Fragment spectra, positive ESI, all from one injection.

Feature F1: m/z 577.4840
95.086;12.65 = C7H11+, 97.101;19.10 = C7H13+, 107.085;22.19 = C8H11+, 121.102;24.34 = C9H13+, 123.118;16.27, 135.115;23.13, 147.113;14.39, 149.132;15.94 = C11H17+, 151.112;13.18 = C10H15O+, 161.131;16.48, 165.125;21.04, 249.221;23.94 = C17H29O+, 259.206;15.94 = C18H27O+, 265.252;45.12 = C18H33O+, 266.256;13.38, 277.214;100.00 = C18H29O2+, 278.219;21.45, 295.226;58.06 = C18H31O3+
-> Ion formula probably C36H65O5+. Retention time: 592 s.

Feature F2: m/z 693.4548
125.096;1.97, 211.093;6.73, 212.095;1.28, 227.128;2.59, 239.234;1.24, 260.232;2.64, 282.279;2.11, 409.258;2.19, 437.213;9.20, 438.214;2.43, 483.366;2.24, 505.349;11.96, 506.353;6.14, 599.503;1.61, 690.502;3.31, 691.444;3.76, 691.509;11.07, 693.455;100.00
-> Low-mass fragments fit 125.096 C8H13O+. Retention time: 574 s.

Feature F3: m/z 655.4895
119.084;1.30, 282.281;1.39, 300.289;1.49, 319.222;2.68 = C18H32NaO3+, 337.271;1.33 = C19H38NaO3+, 339.278;2.07, 375.248;2.32 = C21H36NaO4+, 616.505;1.48, 652.654;1.86, 655.491;100.00 = precursor
-> Ion C39H68NaO6+, likely [M+Na]+ of C39H68O6; structure open. This scan alone may not settle the call. Retention time: 627 s.

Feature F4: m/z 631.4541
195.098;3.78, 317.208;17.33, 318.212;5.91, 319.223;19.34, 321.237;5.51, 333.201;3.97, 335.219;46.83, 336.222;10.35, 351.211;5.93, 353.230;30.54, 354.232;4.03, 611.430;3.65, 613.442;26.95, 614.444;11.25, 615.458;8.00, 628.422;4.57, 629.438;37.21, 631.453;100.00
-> Mass differences fit H2O to 613.442. Retention time: 516 s.

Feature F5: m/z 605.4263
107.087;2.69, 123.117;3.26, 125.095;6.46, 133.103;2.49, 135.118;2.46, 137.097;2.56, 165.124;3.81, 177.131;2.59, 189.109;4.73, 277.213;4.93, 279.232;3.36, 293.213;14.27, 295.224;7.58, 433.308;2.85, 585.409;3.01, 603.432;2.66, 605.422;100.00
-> Ion formula probably C30H62NaO10+. Another ion of the same compound would help confirm this. Retention time: 465 s.

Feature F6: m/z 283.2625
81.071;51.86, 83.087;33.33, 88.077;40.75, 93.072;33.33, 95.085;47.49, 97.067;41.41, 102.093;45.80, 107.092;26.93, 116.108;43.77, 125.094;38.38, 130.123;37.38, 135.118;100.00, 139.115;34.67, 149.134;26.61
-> Ion formula C18H35O2+; adduct and structure open. Some main peaks are unassigned, so the spectrum may be mixed. Retention time: 544 s.

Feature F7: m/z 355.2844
81.070;35.16 = C6H9+, 93.070;18.57 = C7H9+, 95.086;71.44 = C7H11+, 107.086;23.95 = C8H11+, 109.101;70.12 = C8H13+, 121.102;15.39 = C9H13+, 123.116;38.11 = C9H15+, 133.100;29.66 = C10H13+, 135.117;21.47 = C10H15+, 147.116;30.47 = C11H15+, 149.130;23.84, 161.133;32.67, 163.145;21.09, 175.149;19.81, 245.226;55.37 = C18H29+, 246.232;17.11, 263.237;100.00 = C18H31O+ (C3H8O3 lost), 337.270;24.06
-> Ion C21H39O4+, likely [M+H]+ of C21H38O4; structure open. Retention time: 489 s.

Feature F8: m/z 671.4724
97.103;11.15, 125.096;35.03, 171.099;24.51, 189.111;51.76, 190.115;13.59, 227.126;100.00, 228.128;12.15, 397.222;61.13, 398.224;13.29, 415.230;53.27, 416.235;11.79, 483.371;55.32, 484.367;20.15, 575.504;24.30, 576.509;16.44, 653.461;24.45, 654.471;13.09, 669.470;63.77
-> Mass differences fit H2O to 653.461. Low-mass fragments fit 125.096 C8H13O+. Retention time: 574 s.

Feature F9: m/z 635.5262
95.085;6.65 = C7H11+, 109.101;7.34 = C8H13+, 121.101;6.50 = C9H13+, 133.102;5.02 = C10H13+, 135.118;6.99, 147.115;5.35 = C11H15+, 163.147;6.12 = C12H19+, 245.228;7.57, 261.219;5.40, 263.236;10.31 = C18H31O+, 335.260;6.14, 337.273;100.00 = C21H37O3+, 338.276;17.70, 339.290;11.83 = C21H39O3+, 599.503;36.50 = C39H67O4+ (2 H2O lost), 600.507;17.76, 617.516;16.94 = C39H69O5+ (H2O lost), 618.522;6.12
-> Ion formula probably C39H71O6+. Retention time: 640 s.

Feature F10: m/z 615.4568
319.226;18.84 = C20H31O3+, 320.228;3.43, 597.449;46.53 = C36H62NaO5+ (H2O lost), 598.451;20.67, 599.458;4.17, 613.447;2.60, 615.461;100.00 = precursor
-> Ion C36H64NaO6+, likely [M+Na]+ of C36H64O6; structure open. Retention time: 548 s.

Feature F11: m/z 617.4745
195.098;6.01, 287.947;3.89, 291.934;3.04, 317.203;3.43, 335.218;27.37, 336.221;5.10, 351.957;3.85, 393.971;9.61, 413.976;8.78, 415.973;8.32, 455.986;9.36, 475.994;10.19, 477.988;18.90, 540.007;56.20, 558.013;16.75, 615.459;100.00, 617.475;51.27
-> Ion formula probably C36H66NaO6+. Retention time: 588 s.

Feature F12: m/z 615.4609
138.055;4.85, 161.131;2.22 = C12H17+, 168.062;2.05, 317.202;2.28, 319.225;6.48, 335.218;19.27 = C18H32NaO4+, 336.222;2.79, 337.235;9.32, 338.236;1.76, 397.379;8.64, 398.385;2.09, 445.323;2.37, 595.429;2.66, 611.891;4.57, 612.392;2.07, 612.886;2.24, 613.442;7.25, 615.459;100.00 = precursor
-> Ion C36H64NaO6+, likely [M+Na]+ of C36H64O6; structure open. This scan alone may not settle the call. Retention time: 571 s.

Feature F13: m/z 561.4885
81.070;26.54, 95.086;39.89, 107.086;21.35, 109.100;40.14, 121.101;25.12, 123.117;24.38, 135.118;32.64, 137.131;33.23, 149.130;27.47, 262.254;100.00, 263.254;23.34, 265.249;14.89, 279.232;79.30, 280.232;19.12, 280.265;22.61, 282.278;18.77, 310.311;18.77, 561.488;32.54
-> Low-mass fragments fit 123.117 C9H15+, 121.101 C9H13+, 109.100 C8H13+, 95.086 C7H11+, 81.070 C6H9+. Retention time: 638 s.

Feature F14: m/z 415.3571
123.077;5.29, 135.082;5.76, 150.067;5.11, 151.075;100.00 = C9H11O2+, 152.078;13.93, 165.096;4.62, 177.089;17.77, 191.107;14.83 = C12H15O2+, 205.121;8.23 = C13H17O2+, 413.319;5.11
-> Ion formula probably C28H47O2+. Likely class: Prenol lipids. Retention time: 622 s.
Chance of each structure for C28H46O2 [M+H]+: CC(C)=CCCC(C)CCCC(C)CCCC1(C)CCc2cc(O)c(C)c(C)c2O1 (0.28); CC(C)=CCCC(C)CCCC(C)CCCC1(C)CCc2c(C)c(O)cc(C)c2O1 (0.13); not listed (0.59)

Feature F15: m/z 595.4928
95.084;22.28, 109.100;26.56 = C8H13+, 121.100;27.37, 123.116;21.28 = C9H15+, 133.101;17.81 = C10H13+, 135.114;18.63, 137.132;18.95 = C10H17+, 147.116;21.40 = C11H15+, 161.131;17.37 = C12H17+, 243.209;21.64 = C18H27+, 261.221;57.76 = C18H29O+, 263.236;39.89 = C18H31O+, 279.231;100.00 = C18H31O2+, 280.234;18.31, 297.243;16.87 = C18H33O3+, 541.461;38.13 = C36H61O3+ (3 H2O lost), 559.468;24.67 = C36H63O4+ (2 H2O lost), 560.475;19.19
-> Ion C36H67O6+, likely [M+H]+ of C36H66O6; structure open. Retention time: 586 s.

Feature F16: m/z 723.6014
148.995;11.79 = C4H2N2NaO3+, 282.280;2.91, 310.311;2.70 = C20H40NO+, 313.275;4.61 = C19H37O3+, 532.369;3.71, 551.499;12.89, 552.503;7.28, 553.506;2.84, 577.519;5.51 = C37H69O4+, 578.518;5.37, 579.522;4.51, 597.487;2.77, 599.502;7.73, 601.516;5.48, 603.528;2.84 = C37H72NaO4+, 720.473;17.64, 721.477;12.96, 723.602;100.00 = precursor
-> Ion C44H80N2NaO4+, likely [M+Na]+ of C44H80N2O4; structure open. Another ion of the same compound would help confirm this. Retention time: 578 s.

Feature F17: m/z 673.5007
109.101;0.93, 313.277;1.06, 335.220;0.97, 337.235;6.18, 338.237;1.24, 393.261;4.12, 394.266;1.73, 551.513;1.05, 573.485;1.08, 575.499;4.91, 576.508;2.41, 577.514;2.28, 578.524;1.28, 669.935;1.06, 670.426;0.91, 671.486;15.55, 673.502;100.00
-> Ion formula probably C39H70NaO7+. Retention time: 604 s.

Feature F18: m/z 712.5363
231.211;5.14 = C17H27+, 243.211;7.73 = C18H27+, 248.237;8.06 = C17H30N+, 260.237;100.00 = C18H30N+, 261.240;17.44, 272.258;7.50 = C16H34NO2+, 278.247;13.24 = C18H32NO+, 279.251;3.58, 502.463;4.66 = C33H60NO2+, 514.461;21.97 = C34H60NO2+, 515.467;7.20, 516.474;6.26 = C34H62NO2+, 532.473;24.12 = C34H62NO3+, 533.474;7.65, 575.505;7.74 = C37H67O4+, 694.526;10.39 = C40H72NO8+ (H2O lost), 695.527;5.16
-> A weak lead: HexCer 34:3;O3, C40H73NO9, [M+H]+. Retention time: 574 s.

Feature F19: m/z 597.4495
124.087;3.77, 195.100;3.07 = C11H15O3+, 279.227;2.54, 303.232;2.72 = C20H31O2+, 311.314;2.54, 317.208;42.87 = C18H30NaO3+, 318.212;13.15, 319.222;8.42, 497.355;2.75, 595.383;8.62, 597.451;100.00 = precursor
-> Ion formula probably C36H62NaO5+. Another ion of the same compound would help confirm this. Retention time: 634 s.

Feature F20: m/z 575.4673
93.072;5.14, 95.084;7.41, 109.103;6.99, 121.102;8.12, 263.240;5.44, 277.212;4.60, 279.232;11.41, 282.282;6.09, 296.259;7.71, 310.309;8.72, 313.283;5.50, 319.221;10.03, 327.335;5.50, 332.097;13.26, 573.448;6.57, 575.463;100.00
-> Ion formula probably C36H63O5+. Retention time: 637 s.

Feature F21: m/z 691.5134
171.100;8.07 = C7H16NaO3+, 189.112;18.54 = C9H17O4+, 211.093;36.45 = C9H16NaO4+, 227.126;32.01 = C12H19O4+, 282.277;9.36, 397.223;10.38 = C21H33O7+, 409.253;18.05 = C21H38NaO6+, 415.229;6.91 = C19H36NaO8+, 437.214;50.10 = C21H34NaO8+, 438.215;6.55, 483.370;20.85, 484.377;7.44, 505.347;83.94 = C28H50NaO6+, 506.354;23.17, 507.355;5.97, 688.489;7.62, 689.495;67.77, 691.512;100.00 = precursor
-> Ion C39H72NaO8+, likely [M+Na]+ of C39H72O8; structure open. This scan alone may not settle the call. Retention time: 573 s.

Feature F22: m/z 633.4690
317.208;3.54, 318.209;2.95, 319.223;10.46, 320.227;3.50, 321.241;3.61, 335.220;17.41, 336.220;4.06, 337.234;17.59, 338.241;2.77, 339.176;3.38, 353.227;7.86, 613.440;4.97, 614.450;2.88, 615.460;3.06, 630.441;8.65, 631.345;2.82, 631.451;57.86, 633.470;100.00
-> Ion C36H66NaO7+, likely [M+Na]+ of C36H66O7; structure open. Retention time: 519 s.

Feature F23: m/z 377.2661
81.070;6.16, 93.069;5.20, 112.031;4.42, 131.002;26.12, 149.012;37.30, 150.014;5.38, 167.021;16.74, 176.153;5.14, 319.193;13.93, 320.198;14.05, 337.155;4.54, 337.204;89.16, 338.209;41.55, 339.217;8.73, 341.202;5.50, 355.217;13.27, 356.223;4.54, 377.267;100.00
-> Ion formula C21H38NaO4+; adduct and structure open. Another ion of the same compound would help confirm this. Some main peaks are unassigned, so the spectrum may be mixed. Retention time: 490 s.

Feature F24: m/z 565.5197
97.102;19.60 = C7H13+, 121.100;17.70 = C9H13+, 123.115;11.30, 135.116;16.61 = C10H15+, 139.110;14.37, 149.131;23.75, 153.127;20.42 = C10H17O+, 163.146;21.24, 177.163;16.61 = C13H21+, 181.160;10.89, 247.242;63.72 = C18H31+, 265.251;100.00 = C18H33O+, 266.256;22.27, 282.276;25.81, 283.261;12.60, 284.296;13.21, 300.288;13.00, 529.498;21.58 = C36H65O2+ (2 H2O lost)
-> Ion formula probably C36H69O4+. Another ion of the same compound would help confirm this. Retention time: 543 s.

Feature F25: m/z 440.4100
139.112;13.79 = C9H15O+, 168.138;5.40 = C10H18NO+, 322.310;4.80 = C21H40NO+, 324.326;100.00 = C21H42NO+, 325.327;17.44, 350.341;7.75 = C23H44NO+ (C4H10O2 lost), 352.318;31.64 = C22H42NO2+ (C5H12O lost), 353.327;6.60, 394.409;4.15, 406.405;29.03, 407.411;7.90, 440.414;6.20 = precursor
-> Ion C27H54NO3+, likely [M+H]+ of C27H53NO3; structure open. Retention time: 601 s.

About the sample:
Source given for the study: food metagenome
Mass spectrometer: maXis
Method: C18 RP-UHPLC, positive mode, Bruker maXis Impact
Food type: Poppy_seeds
Extract: ethanol
Material: poppy seeds
Setting: food
Title: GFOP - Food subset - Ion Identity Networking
